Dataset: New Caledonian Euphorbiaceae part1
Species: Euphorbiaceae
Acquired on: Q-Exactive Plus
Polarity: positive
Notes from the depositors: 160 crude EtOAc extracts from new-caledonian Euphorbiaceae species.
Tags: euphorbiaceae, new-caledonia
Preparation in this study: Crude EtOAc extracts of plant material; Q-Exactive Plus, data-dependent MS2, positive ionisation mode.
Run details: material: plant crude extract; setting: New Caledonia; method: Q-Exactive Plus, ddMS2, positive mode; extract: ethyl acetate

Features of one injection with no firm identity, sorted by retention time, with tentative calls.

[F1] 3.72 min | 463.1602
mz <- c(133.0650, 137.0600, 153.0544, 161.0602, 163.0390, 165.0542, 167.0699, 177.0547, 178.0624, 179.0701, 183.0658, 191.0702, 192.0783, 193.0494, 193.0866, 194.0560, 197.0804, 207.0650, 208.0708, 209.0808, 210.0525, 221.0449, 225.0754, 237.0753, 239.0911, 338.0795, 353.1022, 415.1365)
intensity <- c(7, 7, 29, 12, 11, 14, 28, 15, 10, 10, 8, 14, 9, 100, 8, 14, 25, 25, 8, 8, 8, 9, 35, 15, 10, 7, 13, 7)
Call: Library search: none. No formula scored well.

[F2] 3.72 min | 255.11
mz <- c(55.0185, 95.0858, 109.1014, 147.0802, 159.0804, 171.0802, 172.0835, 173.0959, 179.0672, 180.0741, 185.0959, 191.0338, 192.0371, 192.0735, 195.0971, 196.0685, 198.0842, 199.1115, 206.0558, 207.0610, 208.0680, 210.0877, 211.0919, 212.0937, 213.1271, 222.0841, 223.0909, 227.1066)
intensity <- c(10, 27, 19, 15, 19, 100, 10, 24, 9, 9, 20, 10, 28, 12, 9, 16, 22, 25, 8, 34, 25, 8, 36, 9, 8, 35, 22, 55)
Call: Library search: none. No formula scored well. Small ions: 109.1014 C8H13+, 95.0858 C7H11+, 55.0185 C3H3O+.

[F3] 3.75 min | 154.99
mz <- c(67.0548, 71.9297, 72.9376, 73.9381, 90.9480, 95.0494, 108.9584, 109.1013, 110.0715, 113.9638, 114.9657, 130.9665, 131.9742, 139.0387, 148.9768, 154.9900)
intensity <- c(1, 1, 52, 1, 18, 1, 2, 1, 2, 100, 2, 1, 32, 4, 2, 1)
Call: Likely inorganic or metal-containing ion. Confidence 0.80.

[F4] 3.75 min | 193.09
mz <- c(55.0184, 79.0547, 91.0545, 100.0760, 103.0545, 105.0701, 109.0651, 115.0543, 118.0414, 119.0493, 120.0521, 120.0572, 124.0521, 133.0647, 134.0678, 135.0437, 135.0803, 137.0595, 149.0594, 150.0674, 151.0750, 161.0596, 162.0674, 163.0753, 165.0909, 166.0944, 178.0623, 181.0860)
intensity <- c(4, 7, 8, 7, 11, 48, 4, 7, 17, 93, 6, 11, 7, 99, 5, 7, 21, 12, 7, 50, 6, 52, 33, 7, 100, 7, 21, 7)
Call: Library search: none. No formula scored well.

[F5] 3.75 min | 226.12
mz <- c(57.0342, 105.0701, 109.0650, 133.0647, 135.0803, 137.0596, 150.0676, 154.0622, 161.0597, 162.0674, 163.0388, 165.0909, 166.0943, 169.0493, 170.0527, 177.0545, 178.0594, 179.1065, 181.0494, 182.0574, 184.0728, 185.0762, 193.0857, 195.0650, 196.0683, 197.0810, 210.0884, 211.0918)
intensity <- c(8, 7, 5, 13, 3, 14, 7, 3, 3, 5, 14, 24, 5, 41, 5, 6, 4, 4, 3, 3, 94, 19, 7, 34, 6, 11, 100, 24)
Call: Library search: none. No formula scored well. Small ions: 105.0701 C8H9+, 57.0342 C3H5O+.

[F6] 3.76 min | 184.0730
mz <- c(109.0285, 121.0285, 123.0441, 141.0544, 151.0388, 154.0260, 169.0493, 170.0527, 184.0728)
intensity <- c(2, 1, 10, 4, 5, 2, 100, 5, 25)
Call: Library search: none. No formula scored well.

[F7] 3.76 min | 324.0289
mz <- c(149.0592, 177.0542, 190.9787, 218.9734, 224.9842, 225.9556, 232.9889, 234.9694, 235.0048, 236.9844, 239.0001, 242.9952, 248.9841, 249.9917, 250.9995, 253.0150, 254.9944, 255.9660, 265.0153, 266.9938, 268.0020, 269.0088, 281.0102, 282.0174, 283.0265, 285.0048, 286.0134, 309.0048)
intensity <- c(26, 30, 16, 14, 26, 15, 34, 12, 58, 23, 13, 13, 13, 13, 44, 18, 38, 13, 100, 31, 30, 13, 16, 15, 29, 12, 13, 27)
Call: Likely metal adduct ion. Confidence 0.71.

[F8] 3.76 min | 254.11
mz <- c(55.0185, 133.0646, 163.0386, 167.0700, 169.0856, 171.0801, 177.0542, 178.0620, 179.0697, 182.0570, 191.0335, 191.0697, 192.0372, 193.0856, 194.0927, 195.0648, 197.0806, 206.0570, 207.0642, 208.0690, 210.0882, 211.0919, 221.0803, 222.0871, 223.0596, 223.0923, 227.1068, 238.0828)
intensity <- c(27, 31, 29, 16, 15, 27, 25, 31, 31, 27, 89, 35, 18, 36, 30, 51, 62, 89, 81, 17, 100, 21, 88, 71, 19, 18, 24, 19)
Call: Ion formula probably C13H17O5+. The selected precursor is its M+1 isotope peak. Confidence 0.87.
